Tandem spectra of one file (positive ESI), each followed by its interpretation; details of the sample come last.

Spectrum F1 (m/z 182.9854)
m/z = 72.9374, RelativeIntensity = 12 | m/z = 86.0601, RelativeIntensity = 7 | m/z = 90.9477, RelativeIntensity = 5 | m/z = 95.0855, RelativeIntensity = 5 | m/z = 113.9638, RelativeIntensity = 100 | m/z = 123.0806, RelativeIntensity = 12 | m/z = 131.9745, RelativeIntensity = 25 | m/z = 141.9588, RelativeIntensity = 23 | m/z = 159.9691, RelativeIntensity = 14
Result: Likely inorganic or metal-containing ion. Confidence 0.80. RT 3.0 min.

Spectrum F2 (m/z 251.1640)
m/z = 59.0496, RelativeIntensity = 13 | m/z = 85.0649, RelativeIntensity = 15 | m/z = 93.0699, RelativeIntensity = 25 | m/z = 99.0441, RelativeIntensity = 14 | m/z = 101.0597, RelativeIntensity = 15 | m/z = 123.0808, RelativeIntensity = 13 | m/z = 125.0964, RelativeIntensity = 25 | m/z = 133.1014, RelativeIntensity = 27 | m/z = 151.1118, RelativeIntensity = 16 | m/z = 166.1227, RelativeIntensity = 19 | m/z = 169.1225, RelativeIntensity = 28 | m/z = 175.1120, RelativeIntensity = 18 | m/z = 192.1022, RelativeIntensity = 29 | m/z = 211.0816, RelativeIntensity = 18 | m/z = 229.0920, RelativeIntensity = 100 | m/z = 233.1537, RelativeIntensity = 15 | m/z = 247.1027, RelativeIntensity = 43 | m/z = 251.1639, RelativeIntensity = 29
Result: Likely formula C15H22O3 ([M+H]+, ion C15H23O3+). Confidence 0.86. RT 3.0 min.
Annotated peaks: 59.0496 = C3H7O+; 85.0649 = C5H9O+; 93.0699 = C7H9+; 99.0441 = C5H7O2+; 101.0597 = C5H9O2+; 123.0808 = C8H11O+; 125.0964 = C8H13O+; 133.1014 = C10H13+; 151.1118 = C10H15O+; 169.1225 = C10H17O2+; 175.1120 = C12H15O+; 233.1537 = C15H21O2+; 251.1639 = C15H23O3+ (precursor)

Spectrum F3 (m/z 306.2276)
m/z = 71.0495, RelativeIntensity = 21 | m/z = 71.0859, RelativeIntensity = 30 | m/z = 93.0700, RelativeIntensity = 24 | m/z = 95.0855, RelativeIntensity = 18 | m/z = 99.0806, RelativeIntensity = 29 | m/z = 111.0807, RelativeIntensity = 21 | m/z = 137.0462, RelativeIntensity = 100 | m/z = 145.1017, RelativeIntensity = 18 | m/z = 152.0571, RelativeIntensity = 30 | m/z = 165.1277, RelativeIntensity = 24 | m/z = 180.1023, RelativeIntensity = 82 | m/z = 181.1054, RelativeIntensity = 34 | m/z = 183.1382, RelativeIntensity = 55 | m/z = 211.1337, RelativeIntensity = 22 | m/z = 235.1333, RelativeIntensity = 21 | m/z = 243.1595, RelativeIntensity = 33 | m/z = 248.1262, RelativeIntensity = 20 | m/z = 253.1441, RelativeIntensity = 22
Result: Ion formula C15H32NO5+; adduct and structure open. This ion alone may not settle the call. Confidence 0.92. RT 3.0 min.
Annotated peaks: 71.0495 = C4H7O+; 71.0859 = C5H11+; 93.0700 = C7H9+; 95.0855 = C7H11+; 99.0806 = C6H11O+; 111.0807 = C7H11O+; 145.1017 = C11H13+; 165.1277 = C11H17O+; 211.1337 = C12H19O3+; 243.1595 = C13H23O4+

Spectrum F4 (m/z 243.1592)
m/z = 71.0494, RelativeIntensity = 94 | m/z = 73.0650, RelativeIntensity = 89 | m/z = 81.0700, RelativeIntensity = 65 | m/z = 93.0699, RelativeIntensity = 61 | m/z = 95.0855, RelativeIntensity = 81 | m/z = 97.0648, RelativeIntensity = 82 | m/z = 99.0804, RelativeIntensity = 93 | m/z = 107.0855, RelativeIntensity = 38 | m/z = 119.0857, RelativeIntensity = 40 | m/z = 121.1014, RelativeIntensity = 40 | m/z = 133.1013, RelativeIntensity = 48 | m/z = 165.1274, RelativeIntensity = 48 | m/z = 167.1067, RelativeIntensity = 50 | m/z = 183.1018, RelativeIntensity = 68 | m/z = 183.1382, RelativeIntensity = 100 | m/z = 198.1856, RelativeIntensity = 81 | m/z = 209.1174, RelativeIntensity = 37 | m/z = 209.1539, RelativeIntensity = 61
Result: Likely formula C13H22O4 ([M+H]+, ion C13H23O4+). Confidence 0.87. RT 3.0 min.
Annotated peaks: 71.0494 = C4H7O+; 73.0650 = C4H9O+; 81.0700 = C6H9+; 93.0699 = C7H9+; 95.0855 = C7H11+; 97.0648 = C6H9O+; 99.0804 = C6H11O+; 107.0855 = C8H11+; 119.0857 = C9H11+; 121.1014 = C9H13+; 133.1013 = C10H13+; 165.1274 = C11H17O+; 167.1067 = C10H15O2+; 183.1018 = C10H15O3+; 183.1382 = C11H19O2+; 209.1174 = C12H17O3+

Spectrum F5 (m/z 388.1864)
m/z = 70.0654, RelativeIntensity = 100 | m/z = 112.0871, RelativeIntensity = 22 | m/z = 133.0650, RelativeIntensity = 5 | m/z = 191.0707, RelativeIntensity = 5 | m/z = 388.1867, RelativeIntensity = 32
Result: Ranked ion formulas (unconfirmed): C20H26N3O5+ 0.70. The first would be C20H25N3O5 as [M+H]+. Under C20H26N3O5+: fragment formulas: 191.0707 C11H11O3+, 133.0650 C9H9O+, 112.0871 C5H10N3+, 70.0654 C4H8N+. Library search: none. RT 3.1 min.

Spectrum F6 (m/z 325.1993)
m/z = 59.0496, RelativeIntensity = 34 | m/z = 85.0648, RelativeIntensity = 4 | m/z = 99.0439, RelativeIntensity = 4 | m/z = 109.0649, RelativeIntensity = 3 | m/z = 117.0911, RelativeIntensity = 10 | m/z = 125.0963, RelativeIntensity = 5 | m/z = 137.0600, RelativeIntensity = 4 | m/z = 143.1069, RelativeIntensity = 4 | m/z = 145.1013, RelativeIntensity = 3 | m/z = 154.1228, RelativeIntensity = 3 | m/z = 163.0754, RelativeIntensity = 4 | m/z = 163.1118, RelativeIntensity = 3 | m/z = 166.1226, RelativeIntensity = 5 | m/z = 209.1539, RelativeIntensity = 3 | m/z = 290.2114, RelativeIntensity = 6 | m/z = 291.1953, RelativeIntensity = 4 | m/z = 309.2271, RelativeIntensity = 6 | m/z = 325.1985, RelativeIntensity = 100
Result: Small ions: 166.1226 C10H16NO+, 163.1118 C11H15O+, 154.1228 C9H16NO+, 145.1013 C11H13+, 143.1069 C8H15O2+, 137.0600 C8H9O2+, 125.0963 C8H13O+, 117.0911 C6H13O2+, 109.0649 C7H9O+, 99.0439 C5H7O2+, 85.0648 C5H9O+, 59.0496 C3H7O+. Formula: undetermined. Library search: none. RT 3.1 min.

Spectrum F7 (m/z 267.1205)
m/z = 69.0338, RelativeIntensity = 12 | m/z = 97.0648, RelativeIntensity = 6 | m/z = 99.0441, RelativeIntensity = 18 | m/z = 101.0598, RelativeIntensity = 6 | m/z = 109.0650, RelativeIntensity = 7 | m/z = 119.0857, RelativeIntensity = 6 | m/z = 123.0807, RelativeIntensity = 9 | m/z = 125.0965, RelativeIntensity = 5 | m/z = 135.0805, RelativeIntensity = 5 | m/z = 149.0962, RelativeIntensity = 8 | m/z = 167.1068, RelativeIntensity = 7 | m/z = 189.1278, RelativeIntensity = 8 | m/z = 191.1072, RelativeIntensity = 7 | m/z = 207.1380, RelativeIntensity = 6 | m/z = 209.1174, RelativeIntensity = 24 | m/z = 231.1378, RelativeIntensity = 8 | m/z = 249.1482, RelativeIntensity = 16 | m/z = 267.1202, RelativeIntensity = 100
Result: Likely formula C12H20O5 ([M+Na]+, ion C12H20NaO5+). Confidence 0.85. RT 3.1 min.
Annotated peaks: 69.0338 = C4H5O+; 97.0648 = C6H9O+; 99.0441 = C5H7O2+; 101.0598 = C5H9O2+; 109.0650 = C7H9O+; 119.0857 = C9H11+; 123.0807 = C8H11O+; 125.0965 = C8H13O+; 135.0805 = C9H11O+; 149.0962 = C10H13O+; 167.1068 = C10H15O2+; 191.1072 = C12H15O2+; 209.1174 = C12H17O3+; 267.1202 = C12H20NaO5+ (precursor)

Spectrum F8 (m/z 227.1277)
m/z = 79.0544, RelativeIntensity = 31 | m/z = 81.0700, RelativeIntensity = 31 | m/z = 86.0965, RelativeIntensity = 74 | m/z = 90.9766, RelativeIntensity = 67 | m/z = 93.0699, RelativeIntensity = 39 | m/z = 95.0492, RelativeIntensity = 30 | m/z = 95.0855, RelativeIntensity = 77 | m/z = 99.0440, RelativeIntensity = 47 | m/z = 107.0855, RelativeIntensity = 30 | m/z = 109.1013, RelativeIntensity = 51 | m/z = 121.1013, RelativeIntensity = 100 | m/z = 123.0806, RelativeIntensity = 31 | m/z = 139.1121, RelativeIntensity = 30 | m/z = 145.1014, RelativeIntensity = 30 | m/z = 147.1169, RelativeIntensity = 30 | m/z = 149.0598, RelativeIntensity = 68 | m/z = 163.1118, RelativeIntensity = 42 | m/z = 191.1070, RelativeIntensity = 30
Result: Neutral losses: 2 H2O to 191.1070, CH2O2 + H2O to 163.1118, C5H8O4 to 95.0855, C6H10O4 to 81.0700. Small ions: 163.1118 C11H15O+, 147.1169 C11H15+, 139.1121 C9H15O+, 123.0806 C8H11O+, 121.1013 C9H13+, 109.1013 C8H13+, 107.0855 C8H11+, 99.0440 C5H7O2+, 95.0855 C7H11+, 95.0492 C6H7O+, 93.0699 C7H9+, 86.0965 C5H12N+, 81.0700 C6H9+, 79.0544 C6H7+. Formula: undetermined. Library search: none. RT 3.1 min.

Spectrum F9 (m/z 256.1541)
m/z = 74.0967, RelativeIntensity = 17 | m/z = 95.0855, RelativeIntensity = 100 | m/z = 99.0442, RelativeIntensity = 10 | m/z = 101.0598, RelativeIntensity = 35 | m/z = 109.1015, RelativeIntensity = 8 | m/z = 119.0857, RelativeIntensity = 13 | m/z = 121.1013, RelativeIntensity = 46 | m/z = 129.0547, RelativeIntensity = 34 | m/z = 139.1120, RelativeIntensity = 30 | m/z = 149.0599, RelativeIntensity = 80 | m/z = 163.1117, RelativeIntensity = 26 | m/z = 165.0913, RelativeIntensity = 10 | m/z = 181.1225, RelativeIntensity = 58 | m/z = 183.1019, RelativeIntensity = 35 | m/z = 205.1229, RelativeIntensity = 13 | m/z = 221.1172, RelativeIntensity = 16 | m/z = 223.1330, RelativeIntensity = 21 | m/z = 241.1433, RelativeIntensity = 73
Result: Likely formula C13H18O4 ([M+NH4]+, ion C13H22NO4+). Confidence 0.73. RT 3.2 min.
Annotated peaks: 95.0855 = C7H11+; 99.0442 = C5H7O2+; 101.0598 = C5H9O2+; 109.1015 = C8H13+; 119.0857 = C9H11+; 121.1013 = C9H13+; 129.0547 = C6H9O3+; 139.1120 = C9H15O+; 163.1117 = C11H15O+; 165.0913 = C10H13O2+; 181.1225 = C11H17O2+; 183.1019 = C10H15O3+; 221.1172 = C13H17O3+

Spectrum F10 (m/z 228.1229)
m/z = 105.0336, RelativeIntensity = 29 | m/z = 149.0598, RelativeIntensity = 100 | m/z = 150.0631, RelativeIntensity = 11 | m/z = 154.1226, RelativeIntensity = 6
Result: [M+NH4]+ of C11H14O4, probably 2-(2-Hydroxyethoxy)ethyl benzoate, O=C(OCCOCCO)c1ccccc1. Likely class: Benzene and substituted derivatives. Confidence 0.82. RT 3.2 min.
Structure candidates for C11H14O4 [M+NH4]+, most likely first: 0.82 2-(2-Hydroxyethoxy)ethyl benzoate, O=C(OCCOCCO)c1ccccc1; 0.18 something else
Annotated peaks: 105.0336 = C7H5O+ benzoyl; 149.0598 = C9H9O2+ (piece *CCOC(=O)c1ccccc1); 154.1226 = C9H16NO+

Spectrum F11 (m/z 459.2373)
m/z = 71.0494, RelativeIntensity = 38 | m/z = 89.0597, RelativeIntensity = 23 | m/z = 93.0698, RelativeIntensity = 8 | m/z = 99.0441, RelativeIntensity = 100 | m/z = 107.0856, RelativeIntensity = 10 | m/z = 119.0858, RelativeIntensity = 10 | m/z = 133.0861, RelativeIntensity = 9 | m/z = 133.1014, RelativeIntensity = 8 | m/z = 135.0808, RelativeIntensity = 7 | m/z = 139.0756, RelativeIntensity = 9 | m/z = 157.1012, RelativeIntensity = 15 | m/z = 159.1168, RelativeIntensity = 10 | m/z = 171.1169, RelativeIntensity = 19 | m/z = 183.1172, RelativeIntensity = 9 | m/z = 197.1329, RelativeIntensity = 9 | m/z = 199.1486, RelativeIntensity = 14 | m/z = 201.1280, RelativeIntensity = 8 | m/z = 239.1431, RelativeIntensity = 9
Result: Ion formula probably C26H35O7+. Confidence 0.77. RT 3.2 min.
Annotated peaks: 71.0494 = C4H7O+; 93.0698 = C7H9+; 99.0441 = C5H7O2+; 107.0856 = C8H11+; 119.0858 = C9H11+; 133.1014 = C10H13+; 135.0808 = C9H11O+; 139.0756 = C8H11O2+; 157.1012 = C12H13+; 159.1168 = C12H15+; 171.1169 = C13H15+; 183.1172 = C14H15+; 197.1329 = C15H17+; 199.1486 = C15H19+; 201.1280 = C14H17O+; 239.1431 = C17H19O+

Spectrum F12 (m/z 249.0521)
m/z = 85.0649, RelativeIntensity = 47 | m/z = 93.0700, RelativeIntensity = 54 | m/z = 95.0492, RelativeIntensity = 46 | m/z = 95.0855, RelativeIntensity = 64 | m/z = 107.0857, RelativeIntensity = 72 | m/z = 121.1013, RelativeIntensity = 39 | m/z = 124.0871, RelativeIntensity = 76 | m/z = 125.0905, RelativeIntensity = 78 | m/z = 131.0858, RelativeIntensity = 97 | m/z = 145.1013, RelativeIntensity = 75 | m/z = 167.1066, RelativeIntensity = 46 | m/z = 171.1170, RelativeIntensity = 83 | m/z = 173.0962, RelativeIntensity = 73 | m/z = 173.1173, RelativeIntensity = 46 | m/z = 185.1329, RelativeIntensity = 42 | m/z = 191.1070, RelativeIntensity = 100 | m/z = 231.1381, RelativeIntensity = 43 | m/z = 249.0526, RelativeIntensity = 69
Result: Ion formula probably C11H14KO4+. A better scan would help confirm this. RT 3.2 min.

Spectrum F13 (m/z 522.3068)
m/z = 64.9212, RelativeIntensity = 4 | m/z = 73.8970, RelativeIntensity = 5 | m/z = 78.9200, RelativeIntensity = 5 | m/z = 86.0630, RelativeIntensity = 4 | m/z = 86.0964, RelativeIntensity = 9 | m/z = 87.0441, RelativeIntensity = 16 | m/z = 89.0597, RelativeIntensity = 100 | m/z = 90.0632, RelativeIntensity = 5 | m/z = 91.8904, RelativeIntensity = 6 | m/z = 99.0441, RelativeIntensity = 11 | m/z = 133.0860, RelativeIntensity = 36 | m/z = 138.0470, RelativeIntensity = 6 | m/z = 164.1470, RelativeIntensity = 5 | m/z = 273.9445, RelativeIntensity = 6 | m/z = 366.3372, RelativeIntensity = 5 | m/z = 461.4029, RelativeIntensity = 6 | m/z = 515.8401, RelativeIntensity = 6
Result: Ion formula probably C28H44NO8+. This ion alone may not settle the call. Confidence 0.59. RT 3.2 min.
Annotated peaks: 86.0964 = C5H12N+; 87.0441 = C4H7O2+; 99.0441 = C5H7O2+

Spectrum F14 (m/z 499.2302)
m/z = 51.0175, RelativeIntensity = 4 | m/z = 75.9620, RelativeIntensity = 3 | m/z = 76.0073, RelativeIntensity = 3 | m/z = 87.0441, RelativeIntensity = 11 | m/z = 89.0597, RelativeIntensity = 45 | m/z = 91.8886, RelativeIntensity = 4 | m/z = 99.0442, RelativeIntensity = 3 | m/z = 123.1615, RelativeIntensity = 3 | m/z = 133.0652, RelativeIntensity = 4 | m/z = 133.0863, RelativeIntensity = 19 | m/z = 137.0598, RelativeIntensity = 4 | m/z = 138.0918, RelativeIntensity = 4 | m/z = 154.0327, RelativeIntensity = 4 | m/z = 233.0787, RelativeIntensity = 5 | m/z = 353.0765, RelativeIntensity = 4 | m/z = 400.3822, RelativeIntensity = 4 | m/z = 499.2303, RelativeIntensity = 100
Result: Ion formula probably C26H36NaO8+. Confidence 0.72. RT 3.2 min.
Annotated peaks: 87.0441 = C4H7O2+; 89.0597 = C4H9O2+; 99.0442 = C5H7O2+; 133.0652 = C9H9O+; 133.0863 = C6H13O3+; 137.0598 = C8H9O2+; 233.0787 = C11H14NaO4+; 499.2303 = C26H36NaO8+ (precursor)

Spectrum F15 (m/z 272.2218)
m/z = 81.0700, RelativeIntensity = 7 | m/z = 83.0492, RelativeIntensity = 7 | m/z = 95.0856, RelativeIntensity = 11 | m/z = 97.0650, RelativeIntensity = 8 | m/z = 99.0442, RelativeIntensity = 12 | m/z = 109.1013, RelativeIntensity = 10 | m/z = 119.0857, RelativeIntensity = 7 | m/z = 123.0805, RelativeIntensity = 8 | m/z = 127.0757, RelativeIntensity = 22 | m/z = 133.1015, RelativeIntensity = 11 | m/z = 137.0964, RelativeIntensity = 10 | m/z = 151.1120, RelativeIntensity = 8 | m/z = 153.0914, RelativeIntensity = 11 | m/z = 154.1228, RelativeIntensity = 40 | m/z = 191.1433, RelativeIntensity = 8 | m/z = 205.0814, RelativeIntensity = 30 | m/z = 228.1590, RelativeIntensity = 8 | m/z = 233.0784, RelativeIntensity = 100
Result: Ion formula C15H30NO3+; adduct and structure open. A better scan would help confirm this. Much of the strong signal is not assigned to this ion. RT 3.2 min.

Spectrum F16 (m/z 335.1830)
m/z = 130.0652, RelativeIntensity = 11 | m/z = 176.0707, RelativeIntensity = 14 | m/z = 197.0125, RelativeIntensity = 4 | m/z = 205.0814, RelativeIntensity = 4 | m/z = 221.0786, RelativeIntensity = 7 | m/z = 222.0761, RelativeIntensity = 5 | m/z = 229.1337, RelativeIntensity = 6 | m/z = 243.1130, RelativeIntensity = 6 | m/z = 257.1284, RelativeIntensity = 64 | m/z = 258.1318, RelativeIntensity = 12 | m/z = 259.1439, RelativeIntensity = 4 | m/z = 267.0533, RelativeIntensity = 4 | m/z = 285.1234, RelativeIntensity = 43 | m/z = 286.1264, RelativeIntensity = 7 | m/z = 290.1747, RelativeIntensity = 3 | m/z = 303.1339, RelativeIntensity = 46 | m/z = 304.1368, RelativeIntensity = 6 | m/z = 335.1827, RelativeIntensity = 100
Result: Ion formula C17H28NaO5+; adduct and structure open. This ion alone may not settle the call. Much of the strong signal is not assigned to this ion. RT 3.2 min.

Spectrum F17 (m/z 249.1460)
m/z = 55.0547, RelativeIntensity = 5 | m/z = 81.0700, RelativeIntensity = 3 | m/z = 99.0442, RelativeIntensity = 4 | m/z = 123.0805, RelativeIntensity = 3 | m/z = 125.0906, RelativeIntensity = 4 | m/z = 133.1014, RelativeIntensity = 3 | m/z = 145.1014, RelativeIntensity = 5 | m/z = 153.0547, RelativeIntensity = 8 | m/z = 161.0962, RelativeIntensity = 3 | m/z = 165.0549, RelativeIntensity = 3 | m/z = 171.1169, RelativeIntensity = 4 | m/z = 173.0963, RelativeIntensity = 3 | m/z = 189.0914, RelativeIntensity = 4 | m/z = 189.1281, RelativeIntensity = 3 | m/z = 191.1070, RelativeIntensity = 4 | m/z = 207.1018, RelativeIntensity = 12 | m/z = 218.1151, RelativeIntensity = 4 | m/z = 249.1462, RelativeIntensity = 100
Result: Ion formula probably C13H22NaO3+. Confidence 0.56. RT 3.3 min.
Annotated peaks: 55.0547 = C4H7+; 81.0700 = C6H9+; 99.0442 = C5H7O2+; 123.0805 = C8H11O+; 133.1014 = C10H13+; 145.1014 = C11H13+; 161.0962 = C11H13O+; 171.1169 = C13H15+; 189.1281 = C13H17O+; 249.1462 = C13H22NaO3+ (precursor)

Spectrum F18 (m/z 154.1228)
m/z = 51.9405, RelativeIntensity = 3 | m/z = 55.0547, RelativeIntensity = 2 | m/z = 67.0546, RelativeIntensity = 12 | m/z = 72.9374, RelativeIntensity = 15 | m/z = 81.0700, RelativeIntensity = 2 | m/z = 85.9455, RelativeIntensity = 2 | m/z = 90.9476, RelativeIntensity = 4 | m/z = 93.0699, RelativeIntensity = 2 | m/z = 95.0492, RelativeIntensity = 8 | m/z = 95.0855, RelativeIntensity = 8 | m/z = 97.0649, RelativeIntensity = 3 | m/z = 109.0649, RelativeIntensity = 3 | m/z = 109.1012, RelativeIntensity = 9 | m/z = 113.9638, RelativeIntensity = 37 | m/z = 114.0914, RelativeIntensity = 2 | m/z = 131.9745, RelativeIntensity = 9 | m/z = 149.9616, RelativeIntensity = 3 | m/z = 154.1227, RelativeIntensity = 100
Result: Ion formula C9H16NO+; adduct and structure open. A better scan would help confirm this. RT 3.3 min.

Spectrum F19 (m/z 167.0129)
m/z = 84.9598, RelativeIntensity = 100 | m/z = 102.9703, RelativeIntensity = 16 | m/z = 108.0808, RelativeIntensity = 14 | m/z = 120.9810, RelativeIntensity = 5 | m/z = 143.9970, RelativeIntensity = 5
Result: Likely inorganic or metal-containing ion. Confidence 0.80. RT 3.3 min.

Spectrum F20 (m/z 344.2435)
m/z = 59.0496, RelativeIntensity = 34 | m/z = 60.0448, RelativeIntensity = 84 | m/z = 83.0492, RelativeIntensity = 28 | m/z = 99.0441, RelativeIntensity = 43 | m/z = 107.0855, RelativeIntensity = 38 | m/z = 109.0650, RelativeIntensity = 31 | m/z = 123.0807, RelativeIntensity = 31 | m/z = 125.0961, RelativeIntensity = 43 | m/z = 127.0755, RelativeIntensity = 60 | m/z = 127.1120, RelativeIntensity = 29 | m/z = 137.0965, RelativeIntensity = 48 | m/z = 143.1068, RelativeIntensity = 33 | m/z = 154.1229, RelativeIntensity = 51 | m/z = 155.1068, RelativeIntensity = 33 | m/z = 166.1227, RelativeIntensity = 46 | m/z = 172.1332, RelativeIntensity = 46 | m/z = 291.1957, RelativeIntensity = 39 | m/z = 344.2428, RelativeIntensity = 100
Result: Ion formula C18H34NO5+; adduct and structure open. A better scan would help confirm this. Confidence 0.91. RT 3.3 min.
Annotated peaks: 59.0496 = C3H7O+; 60.0448 = C2H6NO+; 83.0492 = C5H7O+; 99.0441 = C5H7O2+; 107.0855 = C8H11+; 109.0650 = C7H9O+; 123.0807 = C8H11O+; 125.0961 = C8H13O+; 127.0755 = C7H11O2+; 127.1120 = C8H15O+; 137.0965 = C9H13O+; 143.1068 = C8H15O2+; 154.1229 = C9H16NO+; 155.1068 = C9H15O2+; 166.1227 = C10H16NO+; 172.1332 = C9H18NO2+; 291.1957 = C18H27O3+; 344.2428 = C18H34NO5+ (precursor)

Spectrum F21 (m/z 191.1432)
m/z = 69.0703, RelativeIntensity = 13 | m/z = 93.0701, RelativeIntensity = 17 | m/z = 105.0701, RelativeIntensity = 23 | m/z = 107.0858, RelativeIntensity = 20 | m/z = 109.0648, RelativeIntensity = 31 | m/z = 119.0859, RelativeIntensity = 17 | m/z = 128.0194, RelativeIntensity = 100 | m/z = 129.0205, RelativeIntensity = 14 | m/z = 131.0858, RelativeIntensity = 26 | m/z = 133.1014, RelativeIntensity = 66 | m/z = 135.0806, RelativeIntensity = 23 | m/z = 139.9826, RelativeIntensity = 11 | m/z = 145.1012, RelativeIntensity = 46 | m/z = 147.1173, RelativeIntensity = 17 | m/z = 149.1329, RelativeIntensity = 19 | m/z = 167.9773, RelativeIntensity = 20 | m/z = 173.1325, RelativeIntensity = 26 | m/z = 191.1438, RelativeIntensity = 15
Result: Ion formula C13H19O+; adduct and structure open. Confidence 0.99. RT 3.3 min.
Annotated peaks: 69.0703 = C5H9+; 93.0701 = C7H9+; 105.0701 = C8H9+; 107.0858 = C8H11+; 109.0648 = C7H9O+; 119.0859 = C9H11+; 131.0858 = C10H11+; 133.1014 = C10H13+; 135.0806 = C9H11O+; 145.1012 = C11H13+; 147.1173 = C11H15+; 149.1329 = C11H17+; 173.1325 = C13H17+; 191.1438 = C13H19O+ (precursor)

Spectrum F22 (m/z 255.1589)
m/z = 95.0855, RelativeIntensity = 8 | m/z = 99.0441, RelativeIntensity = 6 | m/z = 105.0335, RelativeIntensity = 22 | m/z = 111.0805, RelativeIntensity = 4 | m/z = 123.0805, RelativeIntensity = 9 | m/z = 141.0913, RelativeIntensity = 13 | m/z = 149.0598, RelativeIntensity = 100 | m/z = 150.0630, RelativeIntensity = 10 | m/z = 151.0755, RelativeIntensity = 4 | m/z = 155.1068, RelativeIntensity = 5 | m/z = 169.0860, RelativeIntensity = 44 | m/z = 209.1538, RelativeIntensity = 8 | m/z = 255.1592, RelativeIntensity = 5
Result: Likely formula C14H22O4 ([M+H]+, ion C14H23O4+). Much of the strong signal is not assigned to this ion. RT 3.3 min.

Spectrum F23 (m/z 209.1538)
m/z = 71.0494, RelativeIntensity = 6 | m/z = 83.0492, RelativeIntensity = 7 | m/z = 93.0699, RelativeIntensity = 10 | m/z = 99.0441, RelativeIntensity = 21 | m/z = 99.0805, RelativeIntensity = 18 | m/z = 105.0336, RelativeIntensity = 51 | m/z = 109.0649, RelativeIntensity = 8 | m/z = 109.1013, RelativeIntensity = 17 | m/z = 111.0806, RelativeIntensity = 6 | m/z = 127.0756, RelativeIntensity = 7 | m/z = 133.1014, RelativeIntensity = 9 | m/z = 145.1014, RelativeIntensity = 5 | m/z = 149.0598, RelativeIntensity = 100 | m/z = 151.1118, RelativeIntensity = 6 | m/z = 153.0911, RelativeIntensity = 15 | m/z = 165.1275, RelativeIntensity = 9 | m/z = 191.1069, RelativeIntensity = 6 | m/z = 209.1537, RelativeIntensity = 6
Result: Likely formula C13H20O2 ([M+H]+, ion C13H21O2+). Confidence 0.89. RT 3.3 min.
Annotated peaks: 71.0494 = C4H7O+; 83.0492 = C5H7O+; 93.0699 = C7H9+; 99.0441 = C5H7O2+; 99.0805 = C6H11O+; 105.0336 = C7H5O+; 109.0649 = C7H9O+; 109.1013 = C8H13+; 111.0806 = C7H11O+; 127.0756 = C7H11O2+; 133.1014 = C10H13+; 145.1014 = C11H13+; 151.1118 = C10H15O+; 153.0911 = C9H13O2+; 165.1275 = C11H17O+; 209.1537 = C13H21O2+ (precursor)

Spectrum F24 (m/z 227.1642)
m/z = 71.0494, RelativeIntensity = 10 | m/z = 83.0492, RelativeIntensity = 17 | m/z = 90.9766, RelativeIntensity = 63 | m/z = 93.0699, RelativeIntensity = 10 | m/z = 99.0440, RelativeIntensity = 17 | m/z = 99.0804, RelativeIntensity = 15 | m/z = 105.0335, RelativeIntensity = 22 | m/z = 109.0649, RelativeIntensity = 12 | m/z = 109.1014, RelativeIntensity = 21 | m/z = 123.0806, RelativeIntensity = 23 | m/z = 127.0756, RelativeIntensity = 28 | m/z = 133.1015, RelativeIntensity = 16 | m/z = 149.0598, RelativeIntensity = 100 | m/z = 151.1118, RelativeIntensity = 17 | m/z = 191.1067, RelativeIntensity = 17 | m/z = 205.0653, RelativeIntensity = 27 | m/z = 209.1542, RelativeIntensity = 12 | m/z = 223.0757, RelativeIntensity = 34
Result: Likely formula C13H22O3 ([M+H]+, ion C13H23O3+). Much of the strong signal is not assigned to this ion. RT 3.3 min.

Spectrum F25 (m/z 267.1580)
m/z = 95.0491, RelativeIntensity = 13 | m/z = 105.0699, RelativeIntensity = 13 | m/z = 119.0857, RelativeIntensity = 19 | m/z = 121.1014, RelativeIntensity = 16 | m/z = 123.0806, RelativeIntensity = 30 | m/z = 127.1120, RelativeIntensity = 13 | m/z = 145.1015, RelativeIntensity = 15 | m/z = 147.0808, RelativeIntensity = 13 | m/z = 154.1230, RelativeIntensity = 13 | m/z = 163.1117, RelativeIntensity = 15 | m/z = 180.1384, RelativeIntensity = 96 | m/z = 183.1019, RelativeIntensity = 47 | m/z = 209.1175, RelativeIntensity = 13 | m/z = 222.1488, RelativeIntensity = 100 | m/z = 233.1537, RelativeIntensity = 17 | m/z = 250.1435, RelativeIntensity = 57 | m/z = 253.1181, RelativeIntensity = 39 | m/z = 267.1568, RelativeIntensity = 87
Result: Small ions: 163.1117 C11H15O+, 145.1015 C11H13+, 127.1120 C8H15O+, 123.0806 C8H11O+, 121.1014 C9H13+, 119.0857 C9H11+, 105.0699 C8H9+, 95.0491 C6H7O+. Formula: undetermined. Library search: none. RT 3.3 min.
